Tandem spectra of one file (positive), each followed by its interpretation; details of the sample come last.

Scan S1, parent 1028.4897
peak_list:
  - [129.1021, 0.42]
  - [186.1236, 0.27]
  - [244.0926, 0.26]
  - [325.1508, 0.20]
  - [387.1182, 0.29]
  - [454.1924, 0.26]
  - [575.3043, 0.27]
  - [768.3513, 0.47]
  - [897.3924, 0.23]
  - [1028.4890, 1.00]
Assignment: Not annotated. tR 2.7 min.

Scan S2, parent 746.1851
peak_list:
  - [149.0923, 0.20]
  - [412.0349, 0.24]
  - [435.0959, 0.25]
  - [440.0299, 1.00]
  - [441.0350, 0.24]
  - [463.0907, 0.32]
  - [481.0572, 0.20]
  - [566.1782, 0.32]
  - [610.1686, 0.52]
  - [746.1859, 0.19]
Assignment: Low-mass fragments fit 149.0923 C5H13N2O3+. tR 2.7 min.

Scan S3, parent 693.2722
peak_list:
  - [130.0498, 0.44, "C5H8NO3+"]
  - [131.0814, 0.83, "C5H11N2O2+"]
  - [159.0763, 0.46, "C6H11N2O3+"]
  - [206.0810, 0.49, "C11H12NO3+"]
  - [251.1024, 1.00, "C12H15N2O4+"]
  - [252.1059, 0.62]
  - [369.1080, 0.43]
  - [370.1113, 0.64]
  - [387.1182, 0.61, "C19H19N2O7+"]
  - [388.1216, 0.91]
Assignment: Ion C30H41N6O13+, likely [M+H]+ of C30H40N6O13; structure open. Estimated probability 0.79. tR 2.8 min.
Ranked candidates for C30H40N6O13 [M+H]+: O=CN(O)CCCC(NC(=O)C(CCCNC(=O)c1cccc(O)c1O)NC(=O)c1cccc(O)c1O)C(=O)NC(CCCNO)C(=O)O (in silico), p=18%; none of these, p=82%

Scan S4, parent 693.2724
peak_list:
  - [130.0499, 0.29, "C5H8NO3+"]
  - [131.0815, 0.55, "C5H11N2O2+"]
  - [149.0921, 0.29, "C5H13N2O3+"]
  - [159.0764, 0.34, "C6H11N2O3+"]
  - [206.0811, 0.41, "C11H12NO3+"]
  - [251.1026, 0.91, "C12H15N2O4+"]
  - [369.1082, 0.64]
  - [387.1186, 1.00, "C19H19N2O7+"]
  - [388.1219, 0.13]
  - [458.1557, 0.13, "C22H24N3O8+"]
Assignment: Ion C30H41N6O13+, likely [M+H]+ of C30H40N6O13; structure open. Estimated probability 0.82. tR 2.8 min.
Ranked candidates for C30H40N6O13 [M+H]+: O=CN(O)CCCC(NC(=O)C(CCCNC(=O)c1cccc(O)c1O)NC(=O)c1cccc(O)c1O)C(=O)NC(CCCNO)C(=O)O (in silico), p=18%; none of these, p=82%

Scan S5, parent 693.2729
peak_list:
  - [130.0499, 0.30, "C5H8NO3+"]
  - [131.0815, 0.58, "C5H11N2O2+"]
  - [149.0921, 0.26, "C5H13N2O3+"]
  - [159.0765, 0.35, "C6H11N2O3+"]
  - [206.0811, 0.41, "C11H12NO3+"]
  - [251.1026, 0.89]
  - [369.1082, 0.64]
  - [387.1187, 1.00, "C19H19N2O7+"]
  - [458.1558, 0.12, "C22H24N3O8+"]
  - [545.1877, 0.12, "C25H29N4O10+"]
Assignment: Ion C30H41N6O13+, likely [M+H]+ of C30H40N6O13; structure open. Estimated probability 0.82. tR 2.9 min.
Ranked candidates for C30H40N6O13 [M+H]+: O=CN(O)CCCC(NC(=O)C(CCCNC(=O)c1cccc(O)c1O)NC(=O)c1cccc(O)c1O)C(=O)NC(CCCNO)C(=O)O (in silico), p=18%; none of these, p=82%

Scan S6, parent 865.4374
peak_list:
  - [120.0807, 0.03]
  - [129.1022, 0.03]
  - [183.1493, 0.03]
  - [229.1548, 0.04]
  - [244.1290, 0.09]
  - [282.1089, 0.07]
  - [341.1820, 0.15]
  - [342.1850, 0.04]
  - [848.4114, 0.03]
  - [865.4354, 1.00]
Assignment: Mass differences fit NH3 to 848.4114. Low-mass fragments fit 120.0807 C8H10N+. Often a marker: 120.0807 (phenylalanine immonium); isomers are possible. tR 3.0 min.

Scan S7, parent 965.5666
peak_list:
  - [308.1969, 0.86, "C16H26N3O3+"]
  - [537.3038, 0.57]
  - [620.3400, 0.57]
  - [638.3511, 0.70]
  - [650.3876, 0.54]
  - [723.4400, 0.52]
  - [733.4241, 0.83]
  - [751.4355, 1.00]
  - [852.4822, 0.78]
  - [965.5643, 0.65, "C45H77N10O13+ (precursor)"]
Assignment: Ion C45H77N10O13+, likely [M+H]+ of C45H76N10O13; structure open. Class: Polypeptides. Estimated probability 0.85. tR 3.0 min.
Ranked candidates for C45H76N10O13 [M+H]+: CCC(C)C(N)C(=O)N1CCCC1C(=O)N1CCCC1C(=O)NC(CC(C)C)C(=O)NC(C(=O)NC(CCC(N)=O)C(=O)NC(C(=O)N1CCCC1C(=O)NC(C(=O)O)C(C)C)C(C)O)C(C)O, p=51%; none of these, p=49%

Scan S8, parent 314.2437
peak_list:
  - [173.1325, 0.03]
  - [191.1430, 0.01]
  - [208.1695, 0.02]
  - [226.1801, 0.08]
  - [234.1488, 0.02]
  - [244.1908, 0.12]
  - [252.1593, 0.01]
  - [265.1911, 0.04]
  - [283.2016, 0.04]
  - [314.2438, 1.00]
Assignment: Formula candidates: C16H32N3O3+ (score 0.76, explains 82%). The first would be C16H31N3O3 as [M+H]+. If C16H32N3O3+: peaks explained: 283.2016 C15H27N2O3+, 265.1911 C15H25N2O2+, 244.1908 C13H26NO3+, 226.1801 C13H24NO2+, 208.1695 C13H22NO+, 191.1430 C13H19O+, 173.1325 C13H17+. Mass differences fit CH5N to 283.2016. tR 3.1 min.

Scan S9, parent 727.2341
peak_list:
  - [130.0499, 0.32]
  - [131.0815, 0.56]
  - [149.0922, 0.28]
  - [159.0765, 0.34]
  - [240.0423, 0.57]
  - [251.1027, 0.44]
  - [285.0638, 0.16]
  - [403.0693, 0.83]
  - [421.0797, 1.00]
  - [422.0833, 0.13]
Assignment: Low-mass fragments fit 159.0765 C6H11N2O3+, 149.0922 C5H13N2O3+, 131.0815 C5H11N2O2+, 130.0499 C5H8NO3+. tR 3.1 min.

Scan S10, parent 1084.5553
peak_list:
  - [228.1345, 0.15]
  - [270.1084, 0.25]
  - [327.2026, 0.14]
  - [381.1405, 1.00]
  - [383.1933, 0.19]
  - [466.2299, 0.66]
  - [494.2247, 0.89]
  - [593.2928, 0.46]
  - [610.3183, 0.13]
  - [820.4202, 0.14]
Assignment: Not annotated. tR 3.1 min.

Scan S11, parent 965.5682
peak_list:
  - [308.1968, 0.76, "C16H26N3O3+"]
  - [391.2342, 0.49]
  - [537.3029, 0.64]
  - [620.3408, 0.62]
  - [638.3513, 0.62]
  - [650.3885, 0.49]
  - [733.4244, 0.88]
  - [751.4353, 1.00]
  - [852.4825, 0.87]
  - [965.5645, 0.61, "C45H77N10O13+ (precursor)"]
Assignment: [M+H]+ of C45H76N10O13; a weak lead is CCC(C)C(N)C(=O)N1CCCC1C(=O)N1CCCC1C(=O)NC(CC(C)C)C(=O)NC(C(=O)NC(CCC(N)=O)C(=O)NC(C(=O)N1CCCC1C(=O)NC(C(=O)O)C(C)C)C(C)O)C(C)O or something close to it. Class: Polypeptides. Estimated probability 0.50. tR 3.1 min.
Ranked candidates for C45H76N10O13 [M+H]+: CCC(C)C(N)C(=O)N1CCCC1C(=O)N1CCCC1C(=O)NC(CC(C)C)C(=O)NC(C(=O)NC(CCC(N)=O)C(=O)NC(C(=O)N1CCCC1C(=O)NC(C(=O)O)C(C)C)C(C)O)C(C)O, p=50%; none of these, p=50%

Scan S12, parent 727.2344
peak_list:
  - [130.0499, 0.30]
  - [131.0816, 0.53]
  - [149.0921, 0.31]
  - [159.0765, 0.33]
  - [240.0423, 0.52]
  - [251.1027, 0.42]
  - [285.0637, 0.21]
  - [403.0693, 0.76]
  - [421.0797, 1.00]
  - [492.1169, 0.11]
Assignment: Formula candidates: C35H39N2O15+ (score 0.16, explains 100%). Low-mass fragments fit 159.0765 C6H11N2O3+, 149.0921 C5H13N2O3+, 131.0816 C5H11N2O2+, 130.0499 C5H8NO3+. tR 3.2 min.

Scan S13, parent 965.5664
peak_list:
  - [183.1492, 0.44, "C10H19N2O+"]
  - [308.1969, 0.79, "C16H26N3O3+"]
  - [537.3033, 0.49]
  - [620.3409, 0.47]
  - [638.3514, 0.59]
  - [723.4406, 0.44]
  - [733.4245, 0.73]
  - [751.4337, 1.00]
  - [852.4820, 0.79]
  - [965.5658, 0.49, "C45H77N10O13+ (precursor)"]
Assignment: Ion C45H77N10O13+, likely [M+H]+ of C45H76N10O13; structure open. Estimated probability 0.85. tR 3.2 min.
Ranked candidates for C45H76N10O13 [M+H]+: CCC(C)C(N)C(=O)N1CCCC1C(=O)N1CCCC1C(=O)NC(CC(C)C)C(=O)NC(C(=O)NC(CCC(N)=O)C(=O)NC(C(=O)N1CCCC1C(=O)NC(C(=O)O)C(C)C)C(C)O)C(C)O, p=51%; none of these, p=49%

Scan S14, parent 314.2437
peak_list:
  - [163.1481, 0.02, "C12H19+"]
  - [182.1901, 0.01, "C12H24N+"]
  - [208.1696, 0.01, "C13H22NO+"]
  - [226.1803, 0.04, "C13H24NO2+ (loss of C3H8N2O)"]
  - [244.1907, 0.18, "C13H26NO3+ (loss of C3H6N2)"]
  - [245.1939, 0.01]
  - [265.1912, 0.01, "C15H25N2O2+ (loss of CH7NO)"]
  - [283.1442, 0.02]
  - [283.2017, 0.11, "C15H27N2O3+ (loss of CH5N)"]
  - [314.2438, 1.00, "C16H32N3O3+ (precursor)"]
Assignment: Tentative composition C16H32N3O3+. This ion alone may not settle the call. Estimated probability 0.69. tR 3.3 min.

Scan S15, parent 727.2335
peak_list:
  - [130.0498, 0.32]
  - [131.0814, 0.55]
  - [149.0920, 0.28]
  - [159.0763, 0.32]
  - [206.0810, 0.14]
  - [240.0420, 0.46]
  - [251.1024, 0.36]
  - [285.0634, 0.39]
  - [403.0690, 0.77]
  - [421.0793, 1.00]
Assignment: Low-mass fragments fit 159.0763 C6H11N2O3+, 149.0920 C5H13N2O3+, 131.0814 C5H11N2O2+, 130.0498 C5H8NO3+. tR 3.3 min.

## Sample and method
Organism or sample type: Streptomyces sp.
Acquired on: Q Exactive
Preparation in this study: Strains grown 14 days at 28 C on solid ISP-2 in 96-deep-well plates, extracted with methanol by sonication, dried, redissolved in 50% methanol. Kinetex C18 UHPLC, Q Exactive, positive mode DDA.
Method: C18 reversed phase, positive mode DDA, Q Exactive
Time: 14 days
Extract: methanol
Medium: ISP-2 agar
Material: culture extract
Title: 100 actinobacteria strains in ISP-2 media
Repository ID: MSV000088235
